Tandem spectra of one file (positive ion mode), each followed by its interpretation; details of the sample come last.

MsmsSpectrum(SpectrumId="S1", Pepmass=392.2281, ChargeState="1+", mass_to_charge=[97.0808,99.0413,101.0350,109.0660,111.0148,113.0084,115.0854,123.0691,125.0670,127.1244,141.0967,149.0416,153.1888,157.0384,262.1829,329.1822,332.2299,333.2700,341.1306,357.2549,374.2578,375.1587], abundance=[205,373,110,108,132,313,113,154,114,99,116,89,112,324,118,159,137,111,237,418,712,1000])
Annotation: Best ion formula, uncertain: C19H30N5O4+. This scan alone may not settle the call. Observed at 1.7 min.

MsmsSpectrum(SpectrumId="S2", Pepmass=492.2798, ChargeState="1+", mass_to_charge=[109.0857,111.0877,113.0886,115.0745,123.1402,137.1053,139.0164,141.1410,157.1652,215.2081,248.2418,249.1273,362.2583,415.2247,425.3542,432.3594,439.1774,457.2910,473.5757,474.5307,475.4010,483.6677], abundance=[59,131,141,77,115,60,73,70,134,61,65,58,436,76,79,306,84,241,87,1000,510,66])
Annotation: Composition C23H42NO10+; not identified further. This scan alone may not settle the call. Some main peaks are unassigned, so the spectrum may be mixed. Observed at 1.8 min.

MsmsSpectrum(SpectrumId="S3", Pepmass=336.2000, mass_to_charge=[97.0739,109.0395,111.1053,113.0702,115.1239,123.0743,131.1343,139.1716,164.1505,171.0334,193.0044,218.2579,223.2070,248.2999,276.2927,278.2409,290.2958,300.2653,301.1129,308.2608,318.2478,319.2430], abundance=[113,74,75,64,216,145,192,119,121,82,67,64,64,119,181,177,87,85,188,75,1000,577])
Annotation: Small ions: 113.0702 C5H9N2O+, 109.0395 C5H5N2O+. No confident formula. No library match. Observed at 1.8 min.

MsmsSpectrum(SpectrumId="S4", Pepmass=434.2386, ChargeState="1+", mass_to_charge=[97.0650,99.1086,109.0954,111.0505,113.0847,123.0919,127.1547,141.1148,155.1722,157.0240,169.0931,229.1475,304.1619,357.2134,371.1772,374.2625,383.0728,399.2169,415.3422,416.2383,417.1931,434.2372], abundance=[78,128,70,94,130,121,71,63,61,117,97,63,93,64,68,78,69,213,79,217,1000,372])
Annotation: Best ion formula, uncertain: C20H36NO9+. This scan alone may not settle the call. Some main peaks are unassigned, so the spectrum may be mixed. Observed at 1.8 min.

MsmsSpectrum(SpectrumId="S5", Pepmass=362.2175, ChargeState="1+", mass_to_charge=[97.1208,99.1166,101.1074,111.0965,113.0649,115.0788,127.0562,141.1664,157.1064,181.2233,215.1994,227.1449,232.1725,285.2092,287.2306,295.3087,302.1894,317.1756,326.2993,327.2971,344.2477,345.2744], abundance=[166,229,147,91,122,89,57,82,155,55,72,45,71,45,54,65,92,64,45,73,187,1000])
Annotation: Composition C17H32NO7+; not identified further. This scan alone may not settle the call. Some main peaks are unassigned, so the spectrum may be mixed. Observed at 2.1 min.

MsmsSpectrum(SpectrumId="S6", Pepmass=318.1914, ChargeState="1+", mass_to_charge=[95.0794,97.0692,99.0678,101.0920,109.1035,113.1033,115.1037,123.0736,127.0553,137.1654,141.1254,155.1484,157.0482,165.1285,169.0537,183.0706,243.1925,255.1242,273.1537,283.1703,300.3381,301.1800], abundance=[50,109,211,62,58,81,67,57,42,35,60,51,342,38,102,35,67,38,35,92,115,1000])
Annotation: Composition C15H28NO6+; not identified further. This scan alone may not settle the call. Some main peaks are unassigned, so the spectrum may be mixed. Observed at 2.1 min.

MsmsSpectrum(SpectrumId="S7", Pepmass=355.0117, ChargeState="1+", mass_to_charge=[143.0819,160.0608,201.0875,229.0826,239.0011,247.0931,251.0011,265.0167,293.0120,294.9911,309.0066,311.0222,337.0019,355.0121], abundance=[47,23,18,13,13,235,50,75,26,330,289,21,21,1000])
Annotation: Mass differences fit CH2O2 to 309.0066, C2H4O2 to 294.9911. Small ions: 143.0819 C6H11N2O2+. No confident formula. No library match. Observed at 2.1 min.

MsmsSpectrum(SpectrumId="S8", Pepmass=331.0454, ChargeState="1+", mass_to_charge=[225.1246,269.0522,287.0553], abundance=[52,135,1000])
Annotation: Mass differences fit CO2 to 287.0553. Candidate ion formulas, none certain: C13H13N2NaO5P+ (score 0.38, explains 74%). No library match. Observed at 2.1 min.

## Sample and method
Species: Homo sapiens
Mass spectrometer: LTQ Velos ETD
Preparation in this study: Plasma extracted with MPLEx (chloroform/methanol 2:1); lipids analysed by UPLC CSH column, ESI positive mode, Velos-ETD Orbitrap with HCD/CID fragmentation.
Sample: method: LC-MS/MS lipidomics, positive mode; material: blood plasma; clinical group: undiagnosed disease network participant (proband or relative)
Dataset: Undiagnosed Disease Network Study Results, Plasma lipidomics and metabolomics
